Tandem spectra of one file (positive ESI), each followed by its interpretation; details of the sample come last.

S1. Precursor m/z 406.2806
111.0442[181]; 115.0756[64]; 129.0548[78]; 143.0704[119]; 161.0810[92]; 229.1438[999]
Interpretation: Best ion formula, uncertain: C20H40NO7+. Another ion of the same compound would help confirm this. Observed at 9.9 min.
Peaks:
- 111.0442 C6H7O2+
- 115.0756 C6H11O2+
- 129.0548 C6H9O3+
- 143.0704 C7H11O3+
- 161.0810 C7H13O4+
- 229.1438 C12H21O4+

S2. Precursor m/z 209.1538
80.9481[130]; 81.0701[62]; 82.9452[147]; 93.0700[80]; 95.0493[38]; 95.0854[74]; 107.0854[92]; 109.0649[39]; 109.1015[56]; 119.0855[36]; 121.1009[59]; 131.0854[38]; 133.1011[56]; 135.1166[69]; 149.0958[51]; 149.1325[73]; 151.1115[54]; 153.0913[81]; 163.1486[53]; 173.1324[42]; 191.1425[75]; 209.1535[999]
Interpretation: Composition C13H21O2+; not identified further. Observed at 10.0 min.
Peaks:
- 81.0701 C6H9+
- 93.0700 C7H9+
- 95.0493 C6H7O+
- 95.0854 C7H11+
- 107.0854 C8H11+
- 109.0649 C7H9O+
- 109.1015 C8H13+
- 119.0855 C9H11+ (C4H10O2 lost)
- 121.1009 C9H13+ (C4H8O2 lost)
- 131.0854 C10H11+ (C3H10O2 lost)
- 133.1011 C10H13+ (C3H8O2 lost)
- 135.1166 C10H15+ (C3H6O2 lost)
- 149.0958 C10H13O+ (C3H8O lost)
- 149.1325 C11H17+ (C2H4O2 lost)
- 151.1115 C10H15O+ (C3H6O lost)
- 153.0913 C9H13O2+ (C4H8 lost)
- 163.1486 C12H19+ (CH2O2 lost)
- 173.1324 C13H17+ (2 H2O lost)
- 191.1425 C13H19O+ (H2O lost)
- 209.1535 C13H21O2+ precursor

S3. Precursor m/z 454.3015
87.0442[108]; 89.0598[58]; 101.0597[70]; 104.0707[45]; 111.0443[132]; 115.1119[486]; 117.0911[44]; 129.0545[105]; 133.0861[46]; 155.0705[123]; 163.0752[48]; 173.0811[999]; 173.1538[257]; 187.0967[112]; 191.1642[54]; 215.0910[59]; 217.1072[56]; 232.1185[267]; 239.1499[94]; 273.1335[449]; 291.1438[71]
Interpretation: Best ion formula, uncertain: C21H44NO9+. Observed at 9.5 min.
Peaks:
- 87.0442 C4H7O2+
- 89.0598 C4H9O2+
- 101.0597 C5H9O2+
- 104.0707 C4H10NO2+
- 111.0443 C6H7O2+
- 115.1119 C7H15O+
- 117.0911 C6H13O2+
- 129.0545 C6H9O3+
- 133.0861 C6H13O3+
- 155.0705 C8H11O3+
- 163.0752 C10H11O2+
- 173.0811 C8H13O4+
- 173.1538 C10H21O2+
- 187.0967 C9H15O4+
- 191.1642 C10H23O3+
- 215.0910 C10H15O5+
- 217.1072 C10H17O5+
- 232.1185 C10H18NO5+
- 239.1499 C10H23O6+

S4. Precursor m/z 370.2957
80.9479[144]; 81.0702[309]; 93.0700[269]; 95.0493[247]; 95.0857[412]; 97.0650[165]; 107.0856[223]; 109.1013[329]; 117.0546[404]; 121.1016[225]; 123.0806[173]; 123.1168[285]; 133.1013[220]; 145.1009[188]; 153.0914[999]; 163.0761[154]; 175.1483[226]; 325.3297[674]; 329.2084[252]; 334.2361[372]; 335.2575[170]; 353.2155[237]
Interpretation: Best ion formula, uncertain: C21H40NO4+. Observed at 10.3 min.
Peaks:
- 81.0702 C6H9+
- 93.0700 C7H9+
- 95.0493 C6H7O+
- 95.0857 C7H11+
- 97.0650 C6H9O+
- 107.0856 C8H11+
- 109.1013 C8H13+
- 117.0546 C5H9O3+
- 121.1016 C9H13+
- 123.0806 C8H11O+
- 123.1168 C9H15+
- 133.1013 C10H13+
- 145.1009 C11H13+
- 153.0914 C9H13O2+
- 163.0761 C10H11O2+
- 175.1483 C13H19+
- 335.2575 C21H35O3+ (H2O + NH3 lost)

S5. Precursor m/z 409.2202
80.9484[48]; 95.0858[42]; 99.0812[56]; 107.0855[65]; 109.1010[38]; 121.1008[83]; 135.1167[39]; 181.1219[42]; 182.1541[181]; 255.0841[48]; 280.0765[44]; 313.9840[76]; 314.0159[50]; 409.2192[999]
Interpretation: Best ion formula, uncertain: C20H34NaO7+. Another ion of the same compound would help confirm this. Observed at 9.9 min.
Peaks:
- 95.0858 C7H11+
- 99.0812 C6H11O+
- 107.0855 C8H11+
- 109.1010 C8H13+
- 121.1008 C9H13+
- 135.1167 C10H15+
- 181.1219 C11H17O2+
- 255.0841 C10H16NaO6+
- 409.2192 C20H34NaO7+ precursor

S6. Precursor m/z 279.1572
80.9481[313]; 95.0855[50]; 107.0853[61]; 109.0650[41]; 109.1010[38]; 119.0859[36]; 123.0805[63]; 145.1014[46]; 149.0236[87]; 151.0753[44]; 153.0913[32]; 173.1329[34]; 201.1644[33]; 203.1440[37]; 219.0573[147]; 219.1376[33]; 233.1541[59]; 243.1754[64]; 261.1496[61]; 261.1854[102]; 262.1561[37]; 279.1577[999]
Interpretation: Low-mass fragments fit 153.0913 C9H13O2+, 123.0805 C8H11O+, 109.1010 C8H13+, 109.0650 C7H9O+, 107.0853 C8H11+, 95.0855 C7H11+. Observed at 8.8 min.

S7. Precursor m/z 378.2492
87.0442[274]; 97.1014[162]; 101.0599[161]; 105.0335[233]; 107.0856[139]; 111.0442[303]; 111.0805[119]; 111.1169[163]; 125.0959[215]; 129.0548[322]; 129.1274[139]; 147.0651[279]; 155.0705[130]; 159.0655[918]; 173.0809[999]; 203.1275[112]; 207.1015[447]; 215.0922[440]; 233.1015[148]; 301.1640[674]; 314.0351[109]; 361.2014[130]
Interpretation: Best ion formula, uncertain: C18H36NO7+. Observed at 9.7 min.
Peaks:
- 87.0442 C4H7O2+
- 97.1014 C7H13+
- 101.0599 C5H9O2+
- 105.0335 C7H5O+
- 107.0856 C8H11+
- 111.0442 C6H7O2+
- 111.0805 C7H11O+
- 111.1169 C8H15+
- 125.0959 C8H13O+
- 129.0548 C6H9O3+
- 129.1274 C8H17O+
- 147.0651 C6H11O4+
- 155.0705 C8H11O3+
- 159.0655 C7H11O4+
- 173.0809 C8H13O4+
- 203.1275 C10H19O4+
- 207.1015 C12H15O3+
- 233.1015 C10H17O6+
- 301.1640 C15H25O6+ (C3H11NO lost)

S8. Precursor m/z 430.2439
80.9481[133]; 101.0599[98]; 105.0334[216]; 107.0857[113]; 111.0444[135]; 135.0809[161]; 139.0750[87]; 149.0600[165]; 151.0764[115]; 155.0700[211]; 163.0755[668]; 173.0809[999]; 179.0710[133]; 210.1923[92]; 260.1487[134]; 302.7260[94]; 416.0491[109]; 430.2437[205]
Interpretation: Best ion formula, uncertain: C21H36NO8+. Another ion of the same compound would help confirm this. Observed at 8.4 min.
Peaks:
- 101.0599 C5H9O2+
- 105.0334 C7H5O+
- 107.0857 C8H11+
- 111.0444 C6H7O2+
- 135.0809 C9H11O+
- 139.0750 C8H11O2+
- 149.0600 C9H9O2+
- 151.0764 C9H11O2+
- 155.0700 C8H11O3+
- 163.0755 C10H11O2+
- 173.0809 C8H13O4+
- 179.0710 C10H11O3+
- 260.1487 C12H22NO5+
- 430.2437 C21H36NO8+ precursor

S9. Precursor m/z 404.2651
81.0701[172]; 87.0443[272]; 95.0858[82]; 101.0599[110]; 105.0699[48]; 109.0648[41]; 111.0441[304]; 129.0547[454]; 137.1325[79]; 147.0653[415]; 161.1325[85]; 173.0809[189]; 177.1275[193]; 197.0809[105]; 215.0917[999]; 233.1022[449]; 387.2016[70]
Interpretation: Best ion formula, uncertain: C20H38NO7+. Observed at 9.9 min.
Peaks:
- 81.0701 C6H9+
- 87.0443 C4H7O2+
- 95.0858 C7H11+
- 101.0599 C5H9O2+
- 105.0699 C8H9+
- 109.0648 C7H9O+
- 111.0441 C6H7O2+
- 129.0547 C6H9O3+
- 137.1325 C10H17+
- 147.0653 C6H11O4+
- 161.1325 C12H17+
- 173.0809 C8H13O4+
- 177.1275 C12H17O+
- 197.0809 C10H13O4+
- 215.0917 C10H15O5+
- 233.1022 C10H17O6+

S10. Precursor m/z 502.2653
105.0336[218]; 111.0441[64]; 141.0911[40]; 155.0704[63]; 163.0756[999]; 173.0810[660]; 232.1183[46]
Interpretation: Best ion formula, uncertain: C24H40NO10+. Another ion of the same compound would help confirm this. Observed at 9.5 min.
Peaks:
- 105.0336 C7H5O+
- 111.0441 C6H7O2+
- 141.0911 C8H13O2+
- 155.0704 C8H11O3+
- 163.0756 C10H11O2+
- 173.0810 C8H13O4+
- 232.1183 C10H18NO5+

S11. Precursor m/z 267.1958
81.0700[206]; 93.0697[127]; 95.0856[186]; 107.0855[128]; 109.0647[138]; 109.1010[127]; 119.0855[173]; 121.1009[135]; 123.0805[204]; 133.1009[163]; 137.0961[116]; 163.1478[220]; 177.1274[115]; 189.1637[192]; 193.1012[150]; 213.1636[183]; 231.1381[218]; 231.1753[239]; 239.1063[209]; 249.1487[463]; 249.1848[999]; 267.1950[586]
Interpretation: Ion C16H27O3+, likely [M+H]+ of C16H26O3; structure open. Observed at 9.3 min.
Peaks:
- 81.0700 C6H9+
- 93.0697 C7H9+
- 95.0856 C7H11+
- 107.0855 C8H11+
- 109.0647 C7H9O+
- 109.1010 C8H13+
- 119.0855 C9H11+
- 121.1009 C9H13+
- 123.0805 C8H11O+
- 133.1009 C10H13+
- 137.0961 C9H13O+
- 163.1478 C12H19+
- 177.1274 C12H17O+ (C4H10O2 lost)
- 189.1637 C14H21+ (C2H6O3 lost)
- 213.1636 C16H21+ (3 H2O lost)
- 231.1753 C16H23O+ (2 H2O lost)
- 249.1848 C16H25O2+ (H2O lost)
- 267.1950 C16H27O3+ precursor
Structure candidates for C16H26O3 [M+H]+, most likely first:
- 9-(5-propylfuran-2-yl)nonanoic acid, CCCc1ccc(CCCCCCCCC(=O)O)o1 (0.08)
- 3,4-Dimethyl-5-propyl-2-furanheptanoic acid, CCCc1oc(CCCCCCC(=O)O)c(C)c1C (0.05)
- other (0.87)

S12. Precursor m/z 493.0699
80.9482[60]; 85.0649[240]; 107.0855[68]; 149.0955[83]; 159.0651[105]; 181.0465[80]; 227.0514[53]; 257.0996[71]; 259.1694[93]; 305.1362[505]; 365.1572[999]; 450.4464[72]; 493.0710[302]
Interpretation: Low-mass fragments fit 107.0855 C8H11+, 85.0649 C5H9O+. Observed at 9.9 min.

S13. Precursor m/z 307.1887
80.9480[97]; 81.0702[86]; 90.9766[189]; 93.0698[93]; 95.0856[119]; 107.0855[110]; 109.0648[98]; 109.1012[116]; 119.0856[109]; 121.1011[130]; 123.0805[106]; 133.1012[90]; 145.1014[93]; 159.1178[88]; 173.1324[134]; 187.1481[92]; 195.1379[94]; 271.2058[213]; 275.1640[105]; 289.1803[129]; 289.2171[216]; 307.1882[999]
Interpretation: Low-mass fragments fit 173.1324 C13H17+, 145.1014 C11H13+, 133.1012 C10H13+, 123.0805 C8H11O+, 121.1011 C9H13+, 119.0856 C9H11+, 109.1012 C8H13+, 109.0648 C7H9O+, 107.0855 C8H11+, 95.0856 C7H11+, 93.0698 C7H9+, 81.0702 C6H9+. Observed at 9.8 min.

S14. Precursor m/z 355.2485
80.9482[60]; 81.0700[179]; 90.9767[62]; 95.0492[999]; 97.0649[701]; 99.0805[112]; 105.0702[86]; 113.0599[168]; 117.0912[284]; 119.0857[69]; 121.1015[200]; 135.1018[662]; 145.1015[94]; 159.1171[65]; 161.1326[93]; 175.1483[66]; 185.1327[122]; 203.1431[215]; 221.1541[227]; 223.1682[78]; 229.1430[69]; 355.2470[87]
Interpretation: Ion C20H35O5+, likely [M+H]+ of C20H34O5; structure open. Observed at 9.0 min.
Peaks:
- 81.0700 C6H9+
- 95.0492 C6H7O+
- 97.0649 C6H9O+
- 99.0805 C6H11O+
- 105.0702 C8H9+
- 113.0599 C6H9O2+
- 117.0912 C6H13O2+
- 119.0857 C9H11+
- 121.1015 C9H13+
- 135.1018 C6H15O3+
- 145.1015 C11H13+
- 159.1171 C12H15+
- 161.1326 C12H17+
- 175.1483 C13H19+
- 185.1327 C14H17+
- 221.1541 C14H21O2+
- 229.1430 C12H21O4+
- 355.2470 C20H35O5+ precursor

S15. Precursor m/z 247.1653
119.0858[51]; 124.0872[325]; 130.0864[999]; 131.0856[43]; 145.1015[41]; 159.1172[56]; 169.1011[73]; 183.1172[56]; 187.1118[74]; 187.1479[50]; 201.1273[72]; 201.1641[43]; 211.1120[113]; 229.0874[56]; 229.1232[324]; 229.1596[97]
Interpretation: Best ion formula, uncertain: C11H23N2O4+. This spectrum alone may not be enough to confirm it. Observed at 8.8 min.
Peaks:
- 119.0858 C9H11+
- 130.0864 C6H12NO2+
- 131.0856 C10H11+

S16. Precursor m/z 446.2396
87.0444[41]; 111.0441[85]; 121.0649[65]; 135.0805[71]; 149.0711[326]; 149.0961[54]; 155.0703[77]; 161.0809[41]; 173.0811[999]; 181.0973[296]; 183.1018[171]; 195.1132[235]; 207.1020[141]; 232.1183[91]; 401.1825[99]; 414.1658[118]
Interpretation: Low-mass fragments fit 173.0811 C8H13O4+, 155.0703 C8H11O3+, 149.0961 C10H13O+, 135.0805 C9H11O+, 121.0649 C8H9O+, 111.0441 C6H7O2+. Observed at 8.4 min.

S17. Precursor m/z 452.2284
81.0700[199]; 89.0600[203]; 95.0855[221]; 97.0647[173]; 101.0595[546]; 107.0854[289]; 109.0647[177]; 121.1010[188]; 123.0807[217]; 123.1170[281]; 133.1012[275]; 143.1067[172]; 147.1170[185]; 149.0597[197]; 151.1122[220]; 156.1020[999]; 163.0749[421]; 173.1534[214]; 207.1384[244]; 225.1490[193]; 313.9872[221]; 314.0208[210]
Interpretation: Best ion formula, uncertain: C23H34NO8+. Observed at 10.2 min.
Peaks:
- 81.0700 C6H9+
- 89.0600 C4H9O2+
- 95.0855 C7H11+
- 97.0647 C6H9O+
- 101.0595 C5H9O2+
- 107.0854 C8H11+
- 109.0647 C7H9O+
- 121.1010 C9H13+
- 123.0807 C8H11O+
- 123.1170 C9H15+
- 133.1012 C10H13+
- 143.1067 C8H15O2+
- 147.1170 C11H15+
- 149.0597 C9H9O2+
- 151.1122 C10H15O+
- 156.1020 C8H14NO2+
- 163.0749 C10H11O2+
- 173.1534 C10H21O2+
- 207.1384 C13H19O2+
- 225.1490 C13H21O3+

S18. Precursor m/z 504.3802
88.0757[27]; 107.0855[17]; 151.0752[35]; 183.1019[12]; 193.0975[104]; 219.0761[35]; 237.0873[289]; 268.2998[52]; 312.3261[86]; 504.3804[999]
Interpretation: Low-mass fragments fit 107.0855 C8H11+, 88.0757 C4H10NO+. Observed at 10.1 min.

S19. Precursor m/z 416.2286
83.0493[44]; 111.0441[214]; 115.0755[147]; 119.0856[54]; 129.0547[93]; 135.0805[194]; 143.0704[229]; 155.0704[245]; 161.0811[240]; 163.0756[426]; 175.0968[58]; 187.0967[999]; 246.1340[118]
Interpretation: Candidate ion formulas, none certain: C20H34NO8+, score 0.84. The first would be C20H30O8 as [M+NH4]+. Under C20H34NO8+: peaks explained: 246.1340 C11H20NO5+, 187.0967 C9H15O4+, 175.0968 C8H15O4+, 163.0756 C10H11O2+, 161.0811 C7H13O4+, 155.0704 C8H11O3+, 143.0704 C7H11O3+, 135.0805 C9H11O+, 129.0547 C6H9O3+, 119.0856 C9H11+, 115.0755 C6H11O2+, 111.0441 C6H7O2+, 83.0493 C5H7O+. Observed at 9.7 min.

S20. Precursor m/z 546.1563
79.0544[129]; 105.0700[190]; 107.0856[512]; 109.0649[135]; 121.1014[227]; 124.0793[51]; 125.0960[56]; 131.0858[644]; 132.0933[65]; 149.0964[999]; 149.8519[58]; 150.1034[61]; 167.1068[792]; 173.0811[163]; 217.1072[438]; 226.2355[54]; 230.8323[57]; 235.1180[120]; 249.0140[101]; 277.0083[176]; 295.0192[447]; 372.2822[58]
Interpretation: Low-mass fragments fit 173.0811 C8H13O4+, 149.0964 C10H13O+, 131.0858 C10H11+, 125.0960 C8H13O+, 121.1014 C9H13+, 109.0649 C7H9O+, 107.0856 C8H11+, 105.0700 C8H9+, 79.0544 C6H7+. Observed at 8.6 min.

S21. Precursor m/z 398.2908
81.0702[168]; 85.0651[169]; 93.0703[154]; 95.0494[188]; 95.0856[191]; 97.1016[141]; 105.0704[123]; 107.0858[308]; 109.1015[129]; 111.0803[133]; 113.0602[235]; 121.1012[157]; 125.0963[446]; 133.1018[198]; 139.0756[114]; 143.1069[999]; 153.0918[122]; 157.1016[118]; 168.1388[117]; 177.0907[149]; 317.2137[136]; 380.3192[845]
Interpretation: Best ion formula, uncertain: C22H40NO5+. Observed at 9.8 min.
Peaks:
- 81.0702 C6H9+
- 85.0651 C5H9O+
- 93.0703 C7H9+
- 95.0494 C6H7O+
- 95.0856 C7H11+
- 97.1016 C7H13+
- 105.0704 C8H9+
- 107.0858 C8H11+
- 109.1015 C8H13+
- 111.0803 C7H11O+
- 113.0602 C6H9O2+
- 121.1012 C9H13+
- 125.0963 C8H13O+
- 133.1018 C10H13+
- 139.0756 C8H11O2+
- 143.1069 C8H15O2+
- 153.0918 C9H13O2+
- 157.1016 C12H13+
- 168.1388 C10H18NO+
- 177.0907 C11H13O2+

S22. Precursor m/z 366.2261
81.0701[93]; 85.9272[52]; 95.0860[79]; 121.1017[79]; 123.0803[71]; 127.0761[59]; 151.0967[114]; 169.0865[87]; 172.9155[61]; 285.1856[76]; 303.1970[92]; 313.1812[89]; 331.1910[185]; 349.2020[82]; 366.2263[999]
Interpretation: Best ion formula, uncertain: C18H33NNaO5+. Another ion of the same compound would help confirm this. Observed at 9.4 min.

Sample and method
Source given for the study: environmental samples
Mass spectrometer: Q Exactive
Sample: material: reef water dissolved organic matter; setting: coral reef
Title: Moorea2021 Diel PearlJam Recharge
